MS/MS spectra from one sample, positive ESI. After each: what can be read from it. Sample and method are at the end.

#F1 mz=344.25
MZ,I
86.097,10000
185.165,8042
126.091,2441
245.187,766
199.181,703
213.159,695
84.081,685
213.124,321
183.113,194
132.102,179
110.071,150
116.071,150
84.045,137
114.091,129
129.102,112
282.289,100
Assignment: Low-mass fragments fit 126.091 C7H12NO+, 86.097 C5H12N+, 84.081 C5H10N+. Retention time: 2.7 min.

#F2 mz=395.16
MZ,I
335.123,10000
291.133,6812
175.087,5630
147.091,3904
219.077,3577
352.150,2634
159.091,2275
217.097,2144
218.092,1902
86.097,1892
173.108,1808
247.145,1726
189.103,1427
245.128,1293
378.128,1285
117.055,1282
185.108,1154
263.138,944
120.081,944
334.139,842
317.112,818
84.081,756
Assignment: Low-mass fragments fit 173.108 C11H13N2+, 159.091 C10H11N2+, 147.091 C9H11N2+, 120.081 C8H10N+, 117.055 C5H9O3+, 86.097 C5H12N+, 84.081 C5H10N+. Retention time: 2.7 min.

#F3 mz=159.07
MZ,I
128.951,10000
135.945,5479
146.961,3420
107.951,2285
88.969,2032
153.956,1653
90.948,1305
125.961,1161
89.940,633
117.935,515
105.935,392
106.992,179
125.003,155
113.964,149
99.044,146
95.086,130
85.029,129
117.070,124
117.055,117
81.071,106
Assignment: Reads as inorganic or metal-containing ion. This scan alone may not settle the call. Retention time: 2.7 min.

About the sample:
Organism: Streptomyces albus
Mass spectrometer: Q Exactive
Preparation in this study: Grown on ISP2 agar for 6 days; extracted with butanol or methanol; analysed on a Q Exactive.
Run details: medium: ISP2 agar; strain: ATCC 21838; time: 6 days; extract: methanol
Dataset: Streptomyces albus ATCC 21838
